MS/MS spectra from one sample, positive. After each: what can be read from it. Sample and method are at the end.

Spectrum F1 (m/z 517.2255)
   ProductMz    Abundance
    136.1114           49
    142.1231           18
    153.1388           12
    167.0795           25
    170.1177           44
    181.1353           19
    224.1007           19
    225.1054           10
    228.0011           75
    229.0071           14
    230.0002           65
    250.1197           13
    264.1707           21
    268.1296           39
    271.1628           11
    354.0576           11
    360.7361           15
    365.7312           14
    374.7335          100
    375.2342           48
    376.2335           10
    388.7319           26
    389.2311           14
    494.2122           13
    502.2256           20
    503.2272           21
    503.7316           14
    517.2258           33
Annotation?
Fragments with one fitting formula: 153.1388 C9H17N2+, 142.1231 C8H16NO+, 136.1114 C9H14N+. RT = 3.4 min

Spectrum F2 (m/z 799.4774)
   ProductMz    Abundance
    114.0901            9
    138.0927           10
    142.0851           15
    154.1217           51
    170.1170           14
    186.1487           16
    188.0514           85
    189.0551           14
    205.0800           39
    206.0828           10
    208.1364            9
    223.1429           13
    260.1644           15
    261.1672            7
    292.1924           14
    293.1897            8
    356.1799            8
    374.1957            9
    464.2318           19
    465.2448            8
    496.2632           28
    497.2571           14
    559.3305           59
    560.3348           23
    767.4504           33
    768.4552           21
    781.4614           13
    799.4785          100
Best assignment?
Neutral losses: CH4O to 767.4504. C42H67N6O7S+; most likely C42H66N6O7S as [M+H]+. No structure assigned. (p = 0.87). RT = 3.6 min

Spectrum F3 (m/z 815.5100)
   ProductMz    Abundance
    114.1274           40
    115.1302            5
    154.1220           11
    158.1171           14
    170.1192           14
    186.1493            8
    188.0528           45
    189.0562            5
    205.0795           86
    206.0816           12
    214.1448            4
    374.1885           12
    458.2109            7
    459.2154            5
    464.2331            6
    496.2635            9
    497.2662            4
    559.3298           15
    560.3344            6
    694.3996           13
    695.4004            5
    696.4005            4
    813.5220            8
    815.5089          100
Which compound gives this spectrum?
C43H71N6O7S+; most likely C43H70N6O7S as [M+H]+. No structure assigned. (p = 0.78). RT = 3.2 min

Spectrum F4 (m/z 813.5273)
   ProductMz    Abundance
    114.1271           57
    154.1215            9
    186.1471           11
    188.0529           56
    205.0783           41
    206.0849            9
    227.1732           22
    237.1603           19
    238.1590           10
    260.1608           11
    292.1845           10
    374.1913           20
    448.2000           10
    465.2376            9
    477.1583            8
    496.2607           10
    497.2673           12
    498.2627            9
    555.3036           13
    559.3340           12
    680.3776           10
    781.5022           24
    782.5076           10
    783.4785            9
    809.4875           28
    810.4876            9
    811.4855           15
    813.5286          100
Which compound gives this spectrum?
Neutral losses: CH4O to 781.5022. Fragments with one fitting formula: 114.1271 C7H16N+. RT = 3.2 min

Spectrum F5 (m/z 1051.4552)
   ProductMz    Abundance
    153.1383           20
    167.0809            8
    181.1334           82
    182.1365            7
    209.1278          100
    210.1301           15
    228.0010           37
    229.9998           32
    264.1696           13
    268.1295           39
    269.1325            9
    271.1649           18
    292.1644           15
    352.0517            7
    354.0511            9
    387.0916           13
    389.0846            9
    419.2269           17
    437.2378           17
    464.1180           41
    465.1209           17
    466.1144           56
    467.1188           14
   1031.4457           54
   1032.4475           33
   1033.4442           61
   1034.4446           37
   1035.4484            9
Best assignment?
Neutral losses: H2O to 1033.4442, HF to 1031.4457. Fragments with one fitting formula: 153.1383 C9H17N2+. RT = 3.4 min

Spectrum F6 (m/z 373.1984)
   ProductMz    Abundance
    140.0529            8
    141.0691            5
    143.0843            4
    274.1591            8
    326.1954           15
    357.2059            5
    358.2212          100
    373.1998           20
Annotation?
Best ion formula, uncertain: C20H30NaO5+. This scan alone may not settle the call. Some main peaks are unassigned, so the spectrum may be mixed. RT = 3.2 min

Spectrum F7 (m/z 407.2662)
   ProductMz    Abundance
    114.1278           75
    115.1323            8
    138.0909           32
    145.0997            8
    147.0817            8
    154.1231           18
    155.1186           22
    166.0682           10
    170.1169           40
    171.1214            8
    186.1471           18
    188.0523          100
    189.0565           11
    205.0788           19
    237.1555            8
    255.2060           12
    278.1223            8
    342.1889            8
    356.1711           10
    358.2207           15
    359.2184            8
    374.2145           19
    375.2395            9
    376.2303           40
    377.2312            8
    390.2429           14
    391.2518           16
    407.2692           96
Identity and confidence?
Fragments with one fitting formula: 155.1186 C8H15N2O+, 154.1231 C9H16NO+, 114.1278 C7H16N+. RT = 3.1 min

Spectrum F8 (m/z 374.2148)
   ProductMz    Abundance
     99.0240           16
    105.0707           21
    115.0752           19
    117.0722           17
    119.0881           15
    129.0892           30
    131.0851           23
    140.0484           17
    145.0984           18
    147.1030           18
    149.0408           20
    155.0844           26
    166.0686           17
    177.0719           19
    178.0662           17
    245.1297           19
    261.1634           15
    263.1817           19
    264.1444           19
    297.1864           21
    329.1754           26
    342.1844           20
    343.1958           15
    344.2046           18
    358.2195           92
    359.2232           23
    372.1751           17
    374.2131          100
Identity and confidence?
Neutral losses: CH2O to 344.2046. Fragments with one fitting formula: 131.0851 C10H11+, 105.0707 C8H9+. RT = 3.6 min

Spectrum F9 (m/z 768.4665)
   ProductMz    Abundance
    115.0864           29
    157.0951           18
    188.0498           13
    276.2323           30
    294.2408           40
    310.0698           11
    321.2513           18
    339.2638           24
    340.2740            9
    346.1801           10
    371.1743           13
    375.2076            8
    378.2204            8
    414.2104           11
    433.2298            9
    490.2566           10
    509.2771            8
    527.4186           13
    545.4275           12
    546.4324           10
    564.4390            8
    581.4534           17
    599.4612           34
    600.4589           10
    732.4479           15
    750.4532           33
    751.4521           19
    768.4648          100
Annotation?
Neutral losses: H2O to 750.4532, 2 H2O to 732.4479. Fragments with one fitting formula: 115.0864 C5H11N2O+. RT = 3.3 min

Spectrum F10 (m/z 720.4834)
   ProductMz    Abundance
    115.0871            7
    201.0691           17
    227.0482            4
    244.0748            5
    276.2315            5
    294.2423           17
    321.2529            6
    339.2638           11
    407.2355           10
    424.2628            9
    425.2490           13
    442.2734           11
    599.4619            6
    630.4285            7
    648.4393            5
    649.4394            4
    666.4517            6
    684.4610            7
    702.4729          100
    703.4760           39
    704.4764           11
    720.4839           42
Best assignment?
Neutral losses: H2O to 702.4729. Fragments with one fitting formula: 115.0871 C5H11N2O+. RT = 3.2 min

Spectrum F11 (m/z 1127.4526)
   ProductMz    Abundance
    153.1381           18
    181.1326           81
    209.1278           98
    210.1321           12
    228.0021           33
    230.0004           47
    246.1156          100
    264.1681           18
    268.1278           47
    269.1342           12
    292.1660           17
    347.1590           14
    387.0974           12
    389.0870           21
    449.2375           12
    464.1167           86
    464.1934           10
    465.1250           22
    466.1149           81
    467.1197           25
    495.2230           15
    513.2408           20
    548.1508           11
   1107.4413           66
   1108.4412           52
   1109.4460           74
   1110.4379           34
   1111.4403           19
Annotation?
Neutral losses: HF to 1107.4413. Fragments with one fitting formula: 153.1381 C9H17N2+. RT = 3.2 min

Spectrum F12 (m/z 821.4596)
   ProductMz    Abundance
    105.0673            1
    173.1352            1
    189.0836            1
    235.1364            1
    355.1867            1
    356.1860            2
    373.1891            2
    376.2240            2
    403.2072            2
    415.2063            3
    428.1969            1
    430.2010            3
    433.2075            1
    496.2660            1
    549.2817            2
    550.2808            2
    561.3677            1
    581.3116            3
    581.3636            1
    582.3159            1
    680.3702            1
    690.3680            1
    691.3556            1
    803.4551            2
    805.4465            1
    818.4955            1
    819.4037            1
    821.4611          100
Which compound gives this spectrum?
C42H66N6NaO7S+; most likely C42H66N6O7S as [M+Na]+. No structure assigned. This ion alone may not settle the call. (p = 0.82). RT = 3.6 min

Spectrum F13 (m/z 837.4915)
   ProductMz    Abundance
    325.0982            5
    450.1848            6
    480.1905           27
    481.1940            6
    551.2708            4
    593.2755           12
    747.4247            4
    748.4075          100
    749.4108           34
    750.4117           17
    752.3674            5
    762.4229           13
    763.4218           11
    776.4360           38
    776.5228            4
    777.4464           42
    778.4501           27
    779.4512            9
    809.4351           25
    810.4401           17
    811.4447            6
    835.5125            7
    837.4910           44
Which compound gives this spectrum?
C43H70N6NaO7S+; most likely C43H70N6O7S as [M+Na]+. No structure assigned. This ion alone may not settle the call. (p = 0.72). RT = 3.2 min

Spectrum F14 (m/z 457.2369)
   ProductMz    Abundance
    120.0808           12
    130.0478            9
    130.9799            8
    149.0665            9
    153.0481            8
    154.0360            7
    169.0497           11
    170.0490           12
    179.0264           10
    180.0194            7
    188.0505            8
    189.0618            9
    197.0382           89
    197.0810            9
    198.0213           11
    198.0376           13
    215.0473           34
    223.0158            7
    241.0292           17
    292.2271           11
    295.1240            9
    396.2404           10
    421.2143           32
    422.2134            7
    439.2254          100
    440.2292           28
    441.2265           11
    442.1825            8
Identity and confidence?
Neutral losses: H2O to 439.2254, 2 H2O to 421.2143. Fragments with one fitting formula: 120.0808 C8H10N+. RT = 3.4 min

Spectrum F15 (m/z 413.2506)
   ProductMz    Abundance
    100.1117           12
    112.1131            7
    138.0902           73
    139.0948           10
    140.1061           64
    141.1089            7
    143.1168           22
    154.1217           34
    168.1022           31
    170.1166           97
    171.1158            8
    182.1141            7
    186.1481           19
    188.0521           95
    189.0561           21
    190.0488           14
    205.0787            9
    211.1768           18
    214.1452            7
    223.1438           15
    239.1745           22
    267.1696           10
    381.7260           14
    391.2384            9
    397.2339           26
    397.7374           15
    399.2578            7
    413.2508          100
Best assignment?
Fragments with one fitting formula: 112.1131 C7H14N+, 100.1117 C6H14N+. RT = 3.6 min

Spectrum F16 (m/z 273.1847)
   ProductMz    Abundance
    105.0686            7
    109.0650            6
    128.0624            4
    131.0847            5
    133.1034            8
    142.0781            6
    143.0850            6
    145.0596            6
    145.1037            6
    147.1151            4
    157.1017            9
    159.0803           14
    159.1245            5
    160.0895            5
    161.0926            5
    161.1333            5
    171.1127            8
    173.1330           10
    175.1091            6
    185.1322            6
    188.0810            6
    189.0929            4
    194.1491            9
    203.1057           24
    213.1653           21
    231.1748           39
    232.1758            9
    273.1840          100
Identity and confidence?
Neutral losses: C2H2O to 231.1748. Best ion formula, uncertain: C18H25O2+. (p = 0.82). RT = 3.4 min

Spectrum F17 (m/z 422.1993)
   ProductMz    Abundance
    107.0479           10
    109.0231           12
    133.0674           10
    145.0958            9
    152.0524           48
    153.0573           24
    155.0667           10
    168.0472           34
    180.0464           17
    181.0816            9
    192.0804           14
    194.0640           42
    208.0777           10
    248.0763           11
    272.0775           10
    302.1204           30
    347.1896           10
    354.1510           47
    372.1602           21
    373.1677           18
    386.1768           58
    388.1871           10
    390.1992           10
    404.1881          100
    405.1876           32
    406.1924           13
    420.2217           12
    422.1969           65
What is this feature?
Neutral losses: H2O to 404.1881, 2 H2O to 386.1768. RT = 3.3 min

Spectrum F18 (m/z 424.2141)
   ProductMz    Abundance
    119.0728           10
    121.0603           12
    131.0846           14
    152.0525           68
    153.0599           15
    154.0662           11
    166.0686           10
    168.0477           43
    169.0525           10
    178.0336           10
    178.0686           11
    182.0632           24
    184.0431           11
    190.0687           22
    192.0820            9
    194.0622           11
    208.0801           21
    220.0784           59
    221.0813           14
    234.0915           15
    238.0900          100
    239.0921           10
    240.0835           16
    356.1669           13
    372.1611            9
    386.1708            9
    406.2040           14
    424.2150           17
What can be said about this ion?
Neutral losses: H2O to 406.2040. Candidate ion formulas, none certain: C20H35NNaO5S+ (96% of fragment height). RT = 3.5 min

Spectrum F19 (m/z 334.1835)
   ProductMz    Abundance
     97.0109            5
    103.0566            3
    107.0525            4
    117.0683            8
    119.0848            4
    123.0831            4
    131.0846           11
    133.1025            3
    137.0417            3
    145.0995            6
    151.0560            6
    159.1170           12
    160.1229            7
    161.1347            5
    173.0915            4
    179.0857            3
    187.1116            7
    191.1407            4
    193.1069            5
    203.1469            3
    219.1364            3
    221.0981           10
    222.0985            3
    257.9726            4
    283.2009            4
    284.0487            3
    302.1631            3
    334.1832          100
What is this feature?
Fragments with one fitting formula: 173.0915 C7H13N2O3+, 159.1170 C12H15+, 119.0848 C9H11+. Candidate ion formulas, none certain: C19H28NO2S+ (49% of fragment height). RT = 3.6 min

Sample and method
Organism: Cyanobacteria
MS platform: maXis
Study: Cyanobacteria Plate 32 33 34
